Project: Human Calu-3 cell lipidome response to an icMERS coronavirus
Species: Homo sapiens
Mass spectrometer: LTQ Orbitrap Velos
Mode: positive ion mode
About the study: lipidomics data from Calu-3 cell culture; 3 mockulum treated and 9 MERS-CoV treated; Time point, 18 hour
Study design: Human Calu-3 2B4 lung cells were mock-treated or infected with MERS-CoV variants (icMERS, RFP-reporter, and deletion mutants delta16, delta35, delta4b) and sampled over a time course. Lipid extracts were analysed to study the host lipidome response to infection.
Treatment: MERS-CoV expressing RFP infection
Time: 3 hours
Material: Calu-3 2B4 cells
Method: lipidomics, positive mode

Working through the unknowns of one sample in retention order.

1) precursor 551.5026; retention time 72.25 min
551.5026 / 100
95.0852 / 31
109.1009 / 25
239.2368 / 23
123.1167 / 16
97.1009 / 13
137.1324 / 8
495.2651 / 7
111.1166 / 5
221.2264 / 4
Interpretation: Ion formula C35H67O4+; adduct and structure open. Class: Glycerolipids. (p = 1.00).
Annotated peaks: 95.0852: C7H11+ | 97.1009: C7H13+ | 109.1009: C8H13+ | 111.1166: C8H15+ | 123.1167: C9H15+ | 137.1324: C10H17+ | 221.2264: C16H29+ | 239.2368: C16H31O+ | 551.5026: C35H67O4+ (precursor)

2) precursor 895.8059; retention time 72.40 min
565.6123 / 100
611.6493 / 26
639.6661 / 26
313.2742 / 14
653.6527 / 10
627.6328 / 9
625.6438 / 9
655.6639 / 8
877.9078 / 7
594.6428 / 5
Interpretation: Ion formula C59H107O5+; adduct and structure open. This scan alone may not settle the call.

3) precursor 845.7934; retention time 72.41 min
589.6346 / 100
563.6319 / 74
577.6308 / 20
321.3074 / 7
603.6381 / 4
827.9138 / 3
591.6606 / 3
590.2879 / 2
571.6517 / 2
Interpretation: Ion formula probably C55H105O5+. This scan alone may not settle the call.

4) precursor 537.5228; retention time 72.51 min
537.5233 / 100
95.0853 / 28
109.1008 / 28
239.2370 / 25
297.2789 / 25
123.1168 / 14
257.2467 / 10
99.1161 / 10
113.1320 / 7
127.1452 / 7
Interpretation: Ion formula probably C35H69O3+. (p = 0.70).
Annotated peaks: 95.0853: C7H11+ | 99.1161: C7H15+ | 109.1008: C8H13+ | 113.1320: C8H17+ | 123.1168: C9H15+ | 239.2370: C16H31O+ | 257.2467: C16H33O2+ | 297.2789: C19H37O2+ | 537.5233: C35H69O3+ (precursor)

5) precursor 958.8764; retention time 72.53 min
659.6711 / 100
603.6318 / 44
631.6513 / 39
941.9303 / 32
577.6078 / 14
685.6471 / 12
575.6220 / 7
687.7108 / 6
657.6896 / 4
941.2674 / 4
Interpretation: Ion formula probably C61H116NO6+. (p = 0.75).
Annotated peaks: 657.6896: C46H89O+ | 659.6711: C45H87O2+ | 685.6471: C46H85O3+

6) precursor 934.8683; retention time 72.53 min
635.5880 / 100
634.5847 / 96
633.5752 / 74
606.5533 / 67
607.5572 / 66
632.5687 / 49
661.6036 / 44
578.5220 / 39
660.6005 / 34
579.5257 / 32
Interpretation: Ion formula C59H114NO6+; adduct and structure open. What was isolated is the M+2 isotope of that ion.

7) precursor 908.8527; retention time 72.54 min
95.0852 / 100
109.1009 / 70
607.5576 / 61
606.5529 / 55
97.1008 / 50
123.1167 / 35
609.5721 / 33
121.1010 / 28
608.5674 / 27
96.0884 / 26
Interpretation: Ion formula probably C57H112NO6+.

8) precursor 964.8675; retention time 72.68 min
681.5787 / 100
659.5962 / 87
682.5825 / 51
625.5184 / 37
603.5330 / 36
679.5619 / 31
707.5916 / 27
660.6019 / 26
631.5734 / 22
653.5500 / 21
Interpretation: Ion formula probably C63H114NO5+. This scan alone may not settle the call. (p = 0.73).
Annotated peaks: 603.5330: C39H71O4+ | 625.5184: C41H69O4+ | 653.5500: C43H73O4+ | 659.5962: C43H79O4+ | 681.5787: C45H77O4+

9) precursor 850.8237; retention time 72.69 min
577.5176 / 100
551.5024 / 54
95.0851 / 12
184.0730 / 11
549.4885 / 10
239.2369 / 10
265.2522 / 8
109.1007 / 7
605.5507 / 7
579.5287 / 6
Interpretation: Ion formula probably C54H108NO5+. This scan alone may not settle the call. Some main peaks are unassigned, so the spectrum may be mixed.

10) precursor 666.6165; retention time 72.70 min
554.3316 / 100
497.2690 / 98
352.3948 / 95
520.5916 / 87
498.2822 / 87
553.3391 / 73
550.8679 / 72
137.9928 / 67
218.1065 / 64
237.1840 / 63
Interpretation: Ion formula C45H80NO2+; adduct and structure open. This scan alone may not settle the call.

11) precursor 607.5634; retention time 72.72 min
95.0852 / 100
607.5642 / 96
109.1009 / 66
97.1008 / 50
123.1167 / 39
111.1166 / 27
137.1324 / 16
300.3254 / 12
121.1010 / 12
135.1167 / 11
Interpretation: Ion formula probably C39H75O4+. This scan alone may not settle the call. (p = 0.73).
Annotated peaks: 95.0852: C7H11+ | 97.1008: C7H13+ | 109.1009: C8H13+ | 111.1166: C8H15+ | 121.1010: C9H13+ | 123.1167: C9H15+ | 135.1167: C10H15+ | 137.1324: C10H17+ | 607.5642: C39H75O4+ (precursor)

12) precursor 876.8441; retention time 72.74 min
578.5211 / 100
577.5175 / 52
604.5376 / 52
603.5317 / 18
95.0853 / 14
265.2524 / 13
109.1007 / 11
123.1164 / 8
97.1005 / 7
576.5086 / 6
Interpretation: Fragments with one fitting formula: 123.1164 C9H15+, 109.1007 C8H13+, 97.1005 C7H13+, 95.0853 C7H11+.

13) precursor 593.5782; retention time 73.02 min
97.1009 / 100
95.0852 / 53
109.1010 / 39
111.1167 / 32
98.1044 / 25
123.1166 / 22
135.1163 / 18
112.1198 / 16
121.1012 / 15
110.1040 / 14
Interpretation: Fragments with one fitting formula: 135.1163 C10H15+, 123.1166 C9H15+, 121.1012 C9H13+, 111.1167 C8H15+, 109.1010 C8H13+, 97.1009 C7H13+, 95.0852 C7H11+.

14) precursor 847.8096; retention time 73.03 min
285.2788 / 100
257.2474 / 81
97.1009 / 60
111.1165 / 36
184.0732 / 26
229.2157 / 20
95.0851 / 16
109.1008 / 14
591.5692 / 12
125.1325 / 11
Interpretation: Ion formula probably C55H107O5+.
Annotated peaks: 95.0851: C7H11+ | 97.1009: C7H13+ | 109.1008: C8H13+ | 111.1165: C8H15+ | 125.1325: C9H17+ | 184.0732: C9H12O4+• | 229.2157: C14H29O2+ | 257.2474: C16H33O2+ | 285.2788: C18H37O2+ | 591.5692: C39H75O3+

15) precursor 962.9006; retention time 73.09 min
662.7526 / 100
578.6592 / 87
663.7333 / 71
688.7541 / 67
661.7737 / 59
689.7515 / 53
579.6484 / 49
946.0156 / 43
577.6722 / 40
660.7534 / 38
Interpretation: Ion formula probably C61H118NO6+. What was isolated is the M+2 isotope of that ion.
